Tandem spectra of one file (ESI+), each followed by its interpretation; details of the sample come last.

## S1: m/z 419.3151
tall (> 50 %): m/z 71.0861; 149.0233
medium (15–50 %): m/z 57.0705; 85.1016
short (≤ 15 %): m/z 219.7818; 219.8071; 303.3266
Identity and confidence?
Low-mass fragments fit 85.1016 C6H13+, 71.0861 C5H11+. No confident formula. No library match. Observed at 13.6 min.

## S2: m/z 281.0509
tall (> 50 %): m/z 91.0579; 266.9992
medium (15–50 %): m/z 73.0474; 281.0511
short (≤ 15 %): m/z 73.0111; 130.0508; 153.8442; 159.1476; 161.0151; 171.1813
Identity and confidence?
Likely siloxane background ion. Observed at 14.0 min.

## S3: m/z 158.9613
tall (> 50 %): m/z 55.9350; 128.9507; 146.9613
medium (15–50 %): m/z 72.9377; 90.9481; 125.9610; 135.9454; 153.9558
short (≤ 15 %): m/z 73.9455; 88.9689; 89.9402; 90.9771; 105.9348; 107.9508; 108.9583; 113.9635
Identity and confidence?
Likely inorganic or metal-containing ion. Observed at 15.7 min.

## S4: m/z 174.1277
tall (> 50 %): m/z 174.1276 [C12H16N+ precursor]
medium (15–50 %): m/z 132.0809 [C9H10N+]
short (≤ 15 %): m/z 57.0705 [C4H9+]; 106.0659 [C7H8N+]; 111.1280; 118.0652 [C8H8N+]; 125.1186; 144.0808 [C10H10N+]; 145.0886 [C10H11N+•]; 151.1176; 159.1041 [C11H13N+•]
Which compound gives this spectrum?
[M+H]+ of C12H15N; probably 2,2,4-Trimethyl-1,2-dihydroquinoline, CC1=CC(C)(C)Nc2ccccc21 or a near isomer. Likely class: Quinolines and derivatives. Observed at 13.3 min.
Ranked candidates for C12H15N [M+H]+: 42% 2,2,4-Trimethyl-1,2-dihydroquinoline, CC1=CC(C)(C)Nc2ccccc21; 58% other

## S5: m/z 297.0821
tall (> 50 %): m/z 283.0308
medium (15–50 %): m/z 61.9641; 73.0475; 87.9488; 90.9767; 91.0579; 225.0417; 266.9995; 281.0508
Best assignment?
Likely iron adduct ion: FeC10H25O4S+. Observed at 15.5 min.

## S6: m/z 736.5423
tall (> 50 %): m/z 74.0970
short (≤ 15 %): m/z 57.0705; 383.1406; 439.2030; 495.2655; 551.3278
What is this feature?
Low-mass fragments fit 74.0970 C4H12N+. Candidate ion formulas, none certain: C46H75NO4P+ (86% of fragment height). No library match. Observed at 14.9 min.

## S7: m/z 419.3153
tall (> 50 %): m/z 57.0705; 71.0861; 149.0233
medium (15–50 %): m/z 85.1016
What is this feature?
Low-mass fragments fit 85.1016 C6H13+, 71.0861 C5H11+. No confident formula. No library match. Observed at 15.0 min.

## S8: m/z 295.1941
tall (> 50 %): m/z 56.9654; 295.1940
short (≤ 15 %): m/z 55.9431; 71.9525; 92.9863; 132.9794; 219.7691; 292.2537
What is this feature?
Likely calcium adduct ion: CaC16H31O2+. Observed at 12.9 min.

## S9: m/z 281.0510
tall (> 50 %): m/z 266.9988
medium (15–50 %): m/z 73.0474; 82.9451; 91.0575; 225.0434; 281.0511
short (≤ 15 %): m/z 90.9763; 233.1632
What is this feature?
Likely siloxane background ion. Observed at 15.4 min.

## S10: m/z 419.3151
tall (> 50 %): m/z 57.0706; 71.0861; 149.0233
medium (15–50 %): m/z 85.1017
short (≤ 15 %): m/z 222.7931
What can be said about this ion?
Low-mass fragments fit 149.0233 C8H5O3+, 85.1017 C6H13+. Often a marker: 149.0233 (phthalate); isomers are possible. No confident formula. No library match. Observed at 12.9 min.

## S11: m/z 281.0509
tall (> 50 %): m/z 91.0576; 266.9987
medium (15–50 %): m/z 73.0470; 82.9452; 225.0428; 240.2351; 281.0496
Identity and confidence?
Likely siloxane background ion. Observed at 13.3 min.

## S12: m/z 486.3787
tall (> 50 %): m/z 111.0443 [C6H7O2+]
medium (15–50 %): m/z 83.0498 [C5H7O+]
short (≤ 15 %): m/z 55.0549 [C4H7+]; 341.3050 [C21H41O3+]
Annotation?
Ion formula probably C27H52NO6+. Observed at 13.2 min.

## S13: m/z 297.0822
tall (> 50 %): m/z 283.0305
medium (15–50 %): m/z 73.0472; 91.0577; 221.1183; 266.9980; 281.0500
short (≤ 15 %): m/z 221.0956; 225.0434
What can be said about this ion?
Likely iron adduct ion: FeC10H25O4S+. Observed at 15.9 min.

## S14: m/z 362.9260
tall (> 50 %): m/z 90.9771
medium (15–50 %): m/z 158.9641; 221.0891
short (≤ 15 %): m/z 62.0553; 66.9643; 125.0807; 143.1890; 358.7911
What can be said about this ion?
Likely inorganic or metal-containing ion. Observed at 15.3 min.

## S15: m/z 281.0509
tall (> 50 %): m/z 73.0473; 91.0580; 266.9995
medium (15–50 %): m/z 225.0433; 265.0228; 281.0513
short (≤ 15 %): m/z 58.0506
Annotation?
Likely siloxane background ion. Observed at 14.6 min.

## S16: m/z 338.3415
tall (> 50 %): m/z 57.0705 [C4H9+]; 69.0705 [C5H9+]; 71.0861 [C5H11+]; 83.0860 [C6H11+]; 97.1016 [C7H13+]
medium (15–50 %): m/z 55.0549 [C4H7+]; 67.0550 [C5H7+]; 81.0703 [C6H9+]; 85.1017 [C6H13+]; 86.0606 [C4H8NO+]; 93.0703 [C7H9+]; 95.0859 [C7H11+]; 97.0652 [C6H9O+]; 100.0760 [C5H10NO+]; 107.0860 [C8H11+]; 109.1014 [C8H13+]; 111.0806 [C7H11O+]; 111.1170 [C8H15+]; 114.0917 [C6H12NO+]; 121.1014 [C9H13+]; 123.1170 [C9H15+]; 125.0961 [C8H13O+]; 128.1070 [C7H14NO+]; 135.1169 [C10H15+]; 149.1322 [C11H17+]; 303.3040; 321.3154 [C22H41O+]; 338.3410 [C22H44NO+ precursor]
What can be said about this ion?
C22H44NO+; most likely C22H43NO as [M+H]+. No structure assigned. Likely class: Fatty Acyls. Observed at 14.0 min.

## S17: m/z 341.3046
tall (> 50 %): m/z 57.0705 [C4H9+]; 71.0861 [C5H11+]; 341.3045 [C21H41O3+ precursor]
medium (15–50 %): m/z 57.0342 [C3H5O+]; 69.0705 [C5H9+]; 81.0704 [C6H9+]; 83.0860 [C6H11+]; 85.1016 [C6H13+]; 95.0859 [C7H11+]; 97.1015 [C7H13+]; 109.1015 [C8H13+]
short (≤ 15 %): m/z 55.0549 [C4H7+]; 67.0548 [C5H7+]; 89.0601; 111.1170 [C8H15+]; 123.1168 [C9H15+]; 285.2783 [C18H37O2+]
Which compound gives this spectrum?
Probably MG 18:0, C21H42O4, as [M+H-H2O]+. Observed at 13.2 min.

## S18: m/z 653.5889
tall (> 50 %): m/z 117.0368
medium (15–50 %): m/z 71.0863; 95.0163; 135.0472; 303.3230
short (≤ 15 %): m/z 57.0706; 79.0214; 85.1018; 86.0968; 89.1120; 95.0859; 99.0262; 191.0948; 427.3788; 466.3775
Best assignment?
Low-mass fragments fit 95.0859 C7H11+, 86.0968 C5H12N+. No confident formula. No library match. Observed at 13.1 min.

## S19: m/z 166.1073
tall (> 50 %): m/z 118.0864 [C5H12NO2+]; 166.1074 [C6H16NO4+ precursor]
short (≤ 15 %): m/z 56.0501 [C3H6N+]; 58.0658 [C3H8N+]; 74.0606 [C3H8NO+]; 115.9643; 122.0812 [C4H12NO3+]; 124.0871
Which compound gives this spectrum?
Tentatively 2-hydroxy-N,N-bis(2-hydroxyethyl)ethanamine oxide, [O-][N+](CCO)(CCO)CCO (C6H15NO4, [M+H]+). Likely class: Organonitrogen compounds. Observed at 15.4 min.
Ranked candidates for C6H15NO4 [M+H]+: 63% 2-hydroxy-N,N-bis(2-hydroxyethyl)ethanamine oxide, [O-][N+](CCO)(CCO)CCO; 37% other

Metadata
Organism or sample type: Botrytis cinerea
Mass spectrometer: Q Exactive HF
Study design: Native metabolomics of exometabolomes from Bacillus subtilis, Botrytis cinerea and their co-culture, probed with Bacillus extracellular matrix proteins. The design compares the co-culture with each monoculture to study antagonism.
Treatment: monoculture
Method: native metabolomics, Q Exactive HF
Dataset: 20220712- Native metabolomics
Tags: Interaction, soil, antagonism
